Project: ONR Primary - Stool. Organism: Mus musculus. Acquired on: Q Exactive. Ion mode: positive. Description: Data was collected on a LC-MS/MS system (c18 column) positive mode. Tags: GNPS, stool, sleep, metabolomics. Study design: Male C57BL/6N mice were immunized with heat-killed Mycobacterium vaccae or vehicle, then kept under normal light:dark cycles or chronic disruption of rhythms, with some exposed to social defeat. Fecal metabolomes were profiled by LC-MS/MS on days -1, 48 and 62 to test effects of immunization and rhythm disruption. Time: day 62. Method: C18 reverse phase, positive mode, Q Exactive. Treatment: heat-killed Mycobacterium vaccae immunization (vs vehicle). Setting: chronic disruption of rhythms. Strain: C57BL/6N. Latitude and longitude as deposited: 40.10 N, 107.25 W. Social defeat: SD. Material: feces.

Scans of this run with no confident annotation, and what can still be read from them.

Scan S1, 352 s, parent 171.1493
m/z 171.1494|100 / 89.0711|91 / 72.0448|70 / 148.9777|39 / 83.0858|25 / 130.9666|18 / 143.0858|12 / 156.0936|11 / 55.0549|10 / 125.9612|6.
Tentatively 3-Cyclohexyl-1,1-dimethylurea, CN(C)C(=O)NC1CCCCC1 (C9H18N2O, [M+H]+).
Peaks: 55.0549 = C4H7+; 72.0448 = C3H6NO+; 83.0858 = C6H11+; 89.0711 = C3H9N2O+; 171.1494 = C9H19N2O+ (precursor)
Ranked candidates for C9H18N2O [M+H]+: 3-Cyclohexyl-1,1-dimethylurea, CN(C)C(=O)NC1CCCCC1: 55%; none of these: 45%

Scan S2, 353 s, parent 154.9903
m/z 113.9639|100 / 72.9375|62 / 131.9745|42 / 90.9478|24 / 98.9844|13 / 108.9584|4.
Reads as inorganic or metal-containing ion.

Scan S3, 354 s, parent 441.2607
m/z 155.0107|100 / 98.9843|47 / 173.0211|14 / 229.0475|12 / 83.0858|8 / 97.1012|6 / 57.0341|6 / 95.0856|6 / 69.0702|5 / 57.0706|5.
A weak lead: LPG O-14:1, C20H41O8P, [M+H]+.
Peaks: 57.0341 = C3H5O+; 57.0706 = C4H9+; 69.0702 = C5H9+; 83.0858 = C6H11+; 95.0856 = C7H11+; 97.1012 = C7H13+; 98.9843 = H4O4P+; 155.0107 = C3H8O5P+; 173.0211 = C3H10O6P+; 229.0475 = C6H14O7P+

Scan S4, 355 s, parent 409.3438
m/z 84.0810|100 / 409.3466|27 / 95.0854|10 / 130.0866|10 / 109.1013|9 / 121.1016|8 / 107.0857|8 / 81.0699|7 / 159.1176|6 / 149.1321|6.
Best ion formula, uncertain: C24H45N2O3+. A better scan would help confirm this.
Peaks: 81.0699 = C6H9+; 84.0810 = C5H10N+; 95.0854 = C7H11+; 107.0857 = C8H11+; 109.1013 = C8H13+; 121.1016 = C9H13+; 130.0866 = C6H12NO2+; 149.1321 = C11H17+; 159.1176 = C12H15+; 409.3466 = C24H45N2O3+ (precursor)

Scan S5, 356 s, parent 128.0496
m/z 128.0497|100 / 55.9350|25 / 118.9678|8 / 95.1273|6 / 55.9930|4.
Best ion formula, uncertain: C9H6N+. This ion alone may not settle the call.

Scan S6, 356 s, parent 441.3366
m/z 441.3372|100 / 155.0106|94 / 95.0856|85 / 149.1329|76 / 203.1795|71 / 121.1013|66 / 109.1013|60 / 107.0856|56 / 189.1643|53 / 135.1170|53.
Composition C29H45O3+; not identified further.
Peaks: 95.0856 = C7H11+; 107.0856 = C8H11+; 109.1013 = C8H13+; 121.1013 = C9H13+; 135.1170 = C10H15+; 149.1329 = C11H17+; 189.1643 = C14H21+; 203.1795 = C15H23+; 441.3372 = C29H45O3+ (precursor)

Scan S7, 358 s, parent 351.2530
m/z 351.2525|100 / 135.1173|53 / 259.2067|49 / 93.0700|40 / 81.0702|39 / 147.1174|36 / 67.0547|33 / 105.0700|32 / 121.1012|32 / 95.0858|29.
A weak lead: MG 18:4, C21H34O4, [M+H]+.
Peaks: 67.0547 = C5H7+; 81.0702 = C6H9+; 93.0700 = C7H9+; 95.0858 = C7H11+; 105.0700 = C8H9+; 121.1012 = C9H13+; 135.1173 = C10H15+; 147.1174 = C11H15+; 259.2067 = C18H27O+; 351.2525 = C21H35O4+ (precursor)

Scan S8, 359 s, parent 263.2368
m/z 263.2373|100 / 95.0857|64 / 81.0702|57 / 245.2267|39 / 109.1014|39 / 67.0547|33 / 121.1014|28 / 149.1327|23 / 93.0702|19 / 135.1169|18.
Composition C18H31O+; not identified further.
Peaks: 67.0547 = C5H7+; 81.0702 = C6H9+; 93.0702 = C7H9+; 95.0857 = C7H11+; 109.1014 = C8H13+; 121.1014 = C9H13+; 135.1169 = C10H15+; 149.1327 = C11H17+; 245.2267 = C18H29+; 263.2373 = C18H31O+ (precursor)

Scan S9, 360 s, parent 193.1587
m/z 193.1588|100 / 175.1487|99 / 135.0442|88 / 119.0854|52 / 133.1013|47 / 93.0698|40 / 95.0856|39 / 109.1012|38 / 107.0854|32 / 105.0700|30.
Likely formula C13H20O ([M+H]+, ion C13H21O+).
Peaks: 93.0698 = C7H9+; 95.0856 = C7H11+; 105.0700 = C8H9+; 107.0854 = C8H11+; 109.1012 = C8H13+; 119.0854 = C9H11+; 133.1013 = C10H13+; 175.1487 = C13H19+; 193.1588 = C13H21O+ (precursor)

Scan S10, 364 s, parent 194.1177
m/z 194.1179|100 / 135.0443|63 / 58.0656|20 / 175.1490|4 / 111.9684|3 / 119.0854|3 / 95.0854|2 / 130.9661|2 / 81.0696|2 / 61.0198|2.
Tentatively (4-carboxyphenyl)methyl-trimethylazanium, C[N+](C)(C)Cc1ccc(C(=O)O)cc1 (C11H16NO2, [M]+).
Peaks: 58.0656 = C3H8N+; 119.0854 = C9H11+; 135.0443 = C8H7O2+; 194.1179 = C11H16NO2+ (precursor)
Ranked candidates for C11H16NO2 [M]+: (4-carboxyphenyl)methyl-trimethylazanium, C[N+](C)(C)Cc1ccc(C(=O)O)cc1: 57%; (3-carboxyphenyl)methyl-trimethylazanium, C[N+](C)(C)Cc1cccc(C(=O)O)c1: 6%; none of these: 37%

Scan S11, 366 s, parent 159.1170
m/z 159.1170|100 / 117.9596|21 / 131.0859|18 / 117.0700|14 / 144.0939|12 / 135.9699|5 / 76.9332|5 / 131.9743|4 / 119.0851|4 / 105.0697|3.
Composition C12H15+; not identified further.
Peaks: 105.0697 = C8H9+; 117.0700 = C9H9+; 119.0851 = C9H11+; 131.0859 = C10H11+; 144.0939 = C11H12+•; 159.1170 = C12H15+ (precursor)

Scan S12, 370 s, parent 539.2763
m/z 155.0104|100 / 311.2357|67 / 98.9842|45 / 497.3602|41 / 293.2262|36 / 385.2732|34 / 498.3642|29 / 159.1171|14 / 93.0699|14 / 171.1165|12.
A weak lead: LPG 22:6, C28H45O9P, [M+H-H2O]+.
Peaks: 93.0699 = C7H9+; 98.9842 = H4O4P+; 155.0104 = C3H8O5P+; 159.1171 = C12H15+; 171.1165 = C13H15+; 293.2262 = C22H29+; 311.2357 = C15H36O4P+

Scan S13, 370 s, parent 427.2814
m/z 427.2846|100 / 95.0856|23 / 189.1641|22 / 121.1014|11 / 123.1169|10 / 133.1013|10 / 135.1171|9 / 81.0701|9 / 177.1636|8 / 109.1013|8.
Best ion formula, uncertain: C25H40NaO4+.
Peaks: 81.0701 = C6H9+; 95.0856 = C7H11+; 109.1013 = C8H13+; 121.1014 = C9H13+; 123.1169 = C9H15+; 133.1013 = C10H13+; 135.1171 = C10H15+; 177.1636 = C13H21+; 189.1641 = C14H21+; 427.2846 = C25H40NaO4+ (precursor)

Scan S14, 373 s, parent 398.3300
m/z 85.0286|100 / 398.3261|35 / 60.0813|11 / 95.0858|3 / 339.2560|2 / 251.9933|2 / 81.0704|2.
By mass alone: 85.0286 C4H5O2+, 60.0813 C3H10N+. Often a marker: 85.0286 (the acylcarnitine marker); isomers are possible.

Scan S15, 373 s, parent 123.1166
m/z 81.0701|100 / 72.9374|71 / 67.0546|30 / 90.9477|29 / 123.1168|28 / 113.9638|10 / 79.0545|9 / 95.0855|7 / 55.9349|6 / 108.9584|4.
Composition C9H15+; not identified further. A better scan would help confirm this.
Peaks: 67.0546 = C5H7+; 79.0545 = C6H7+; 81.0701 = C6H9+; 95.0855 = C7H11+; 123.1168 = C9H15+ (precursor)

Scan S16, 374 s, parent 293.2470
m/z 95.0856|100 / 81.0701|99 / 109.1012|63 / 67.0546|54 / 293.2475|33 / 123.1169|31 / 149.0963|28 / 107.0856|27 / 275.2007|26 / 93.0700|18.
A weak lead: FA 18:3 methyl ester, C19H32O2, [M+H]+.
Peaks: 67.0546 = C5H7+; 81.0701 = C6H9+; 93.0700 = C7H9+; 95.0856 = C7H11+; 107.0856 = C8H11+; 109.1012 = C8H13+; 123.1169 = C9H15+; 149.0963 = C10H13O+; 293.2475 = C19H33O2+ (precursor)

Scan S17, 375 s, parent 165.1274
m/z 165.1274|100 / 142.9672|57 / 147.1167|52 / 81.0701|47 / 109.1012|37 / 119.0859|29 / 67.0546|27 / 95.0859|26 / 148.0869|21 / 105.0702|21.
Composition C11H17O+; not identified further.
Peaks: 67.0546 = C5H7+; 81.0701 = C6H9+; 95.0859 = C7H11+; 105.0702 = C8H9+; 109.1012 = C8H13+; 119.0859 = C9H11+; 147.1167 = C11H15+; 165.1274 = C11H17O+ (precursor)

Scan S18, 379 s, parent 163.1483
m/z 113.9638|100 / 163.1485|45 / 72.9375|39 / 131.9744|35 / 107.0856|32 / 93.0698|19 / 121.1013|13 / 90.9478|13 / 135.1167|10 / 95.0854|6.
Composition C12H19+; not identified further. A better scan would help confirm this. Some main peaks are unassigned, so the spectrum may be mixed.

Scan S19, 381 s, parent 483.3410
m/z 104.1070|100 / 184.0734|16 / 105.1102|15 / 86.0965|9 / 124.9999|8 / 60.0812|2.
Best ion formula, uncertain: C26H47N2O6+. A better scan would help confirm this.
Peaks: 86.0965 = C5H12N+; 104.1070 = C5H14NO+; 184.0734 = C9H12O4+•
Ranked candidates for C26H46N2O6 [M+H]+: COCCCOc1cc(COCC(N)C(O)CC(C(=O)NC(CO)C(C)C)C(C)C)ccc1C: 11%; none of these: 89%

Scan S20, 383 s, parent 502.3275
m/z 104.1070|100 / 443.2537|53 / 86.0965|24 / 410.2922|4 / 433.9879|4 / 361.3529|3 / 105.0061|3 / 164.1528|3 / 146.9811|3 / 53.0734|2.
Likely formula C24H50NO6P ([M+Na]+, ion C24H50NNaO6P+). Class: Glycerophospholipids.
Peaks: 86.0965 = C5H12N+; 104.1070 = C5H14NO+; 443.2537 = C21H41NaO6P+

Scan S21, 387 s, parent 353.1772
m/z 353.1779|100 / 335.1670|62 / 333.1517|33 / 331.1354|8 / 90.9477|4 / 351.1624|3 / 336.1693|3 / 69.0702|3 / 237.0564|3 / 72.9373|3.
Likely formula C20H21FN4O ([M+H]+, ion C20H22FN4O+). A better scan would help confirm this.
Peaks: 69.0702 = C5H9+; 237.0564 = C13H6FN4+; 335.1670 = C20H20FN4+; 353.1779 = C20H22FN4O+ (precursor)

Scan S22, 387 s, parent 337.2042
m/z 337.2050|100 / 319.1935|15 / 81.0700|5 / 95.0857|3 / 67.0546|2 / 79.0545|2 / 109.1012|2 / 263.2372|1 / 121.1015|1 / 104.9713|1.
Losses from the precursor: H2O to 319.1935. Tentative formulas, best first: C19H30ClN2O+, score 0.56. The first would be C19H29ClN2O as [M+H]+. Assuming C19H30ClN2O+: main product ions: 319.1935 C19H28ClN2+, 121.1015 C9H13+, 109.1012 C8H13+, 95.0857 C7H11+, 81.0700 C6H9+, 79.0545 C6H7+, 67.0546 C5H7+.

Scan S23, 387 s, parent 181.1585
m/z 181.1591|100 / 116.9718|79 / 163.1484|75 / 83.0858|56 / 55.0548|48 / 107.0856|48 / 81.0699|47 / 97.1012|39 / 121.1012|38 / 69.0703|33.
Composition C12H21O+; not identified further.
Peaks: 55.0548 = C4H7+; 69.0703 = C5H9+; 81.0699 = C6H9+; 83.0858 = C6H11+; 97.1012 = C7H13+; 107.0856 = C8H11+; 121.1012 = C9H13+; 163.1484 = C12H19+; 181.1591 = C12H21O+ (precursor)

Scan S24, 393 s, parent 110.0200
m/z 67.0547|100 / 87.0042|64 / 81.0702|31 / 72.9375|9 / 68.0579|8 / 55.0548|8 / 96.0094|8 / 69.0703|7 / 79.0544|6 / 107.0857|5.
Not annotated.

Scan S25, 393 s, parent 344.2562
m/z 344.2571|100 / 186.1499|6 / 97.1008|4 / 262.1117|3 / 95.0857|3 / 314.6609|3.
A weak lead: NAE 18:3, C20H35NO2, [M+Na]+. This ion alone may not settle the call.
Peaks: 95.0857 = C7H11+; 97.1008 = C7H13+; 186.1499 = C10H20NO2+; 344.2571 = C20H35NNaO2+ (precursor)

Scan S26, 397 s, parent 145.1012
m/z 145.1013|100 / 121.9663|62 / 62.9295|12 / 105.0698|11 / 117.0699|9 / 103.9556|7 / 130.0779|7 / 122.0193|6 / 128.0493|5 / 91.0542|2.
Composition C11H13+; not identified further. A better scan would help confirm this.

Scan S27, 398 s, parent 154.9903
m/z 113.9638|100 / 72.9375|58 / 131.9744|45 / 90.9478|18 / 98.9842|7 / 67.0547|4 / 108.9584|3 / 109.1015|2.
Reads as inorganic or metal-containing ion.

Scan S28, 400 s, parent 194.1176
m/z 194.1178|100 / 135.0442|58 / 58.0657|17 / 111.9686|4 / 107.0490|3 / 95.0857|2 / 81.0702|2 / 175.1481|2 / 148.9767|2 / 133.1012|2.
Tentatively (4-carboxyphenyl)methyl-trimethylazanium, C[N+](C)(C)Cc1ccc(C(=O)O)cc1 (C11H16NO2, [M]+).
Peaks: 58.0657 = C3H8N+; 81.0702 = C6H9+; 95.0857 = C7H11+; 107.0490 = C7H7O+; 135.0442 = C8H7O2+; 194.1178 = C11H16NO2+ (precursor)
Ranked candidates for C11H16NO2 [M]+: (4-carboxyphenyl)methyl-trimethylazanium, C[N+](C)(C)Cc1ccc(C(=O)O)cc1: 56%; (3-carboxyphenyl)methyl-trimethylazanium, C[N+](C)(C)Cc1cccc(C(=O)O)c1: 6%; none of these: 38%

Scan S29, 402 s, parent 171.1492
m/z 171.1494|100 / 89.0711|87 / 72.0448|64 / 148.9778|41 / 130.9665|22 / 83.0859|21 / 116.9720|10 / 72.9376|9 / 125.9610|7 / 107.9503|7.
Tentatively 3-Cyclohexyl-1,1-dimethylurea, CN(C)C(=O)NC1CCCCC1 or a related isomer (C9H18N2O, [M+H]+).
Peaks: 72.0448 = C3H6NO+; 83.0859 = C6H11+; 89.0711 = C3H9N2O+; 171.1494 = C9H19N2O+ (precursor)
Ranked candidates for C9H18N2O [M+H]+: 3-Cyclohexyl-1,1-dimethylurea, CN(C)C(=O)NC1CCCCC1: 47%; none of these: 53%

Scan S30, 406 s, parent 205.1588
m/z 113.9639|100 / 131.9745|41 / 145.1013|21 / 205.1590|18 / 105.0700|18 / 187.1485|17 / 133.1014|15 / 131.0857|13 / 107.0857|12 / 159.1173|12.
Composition C14H21O+; not identified further. Some main peaks are unassigned, so the spectrum may be mixed.
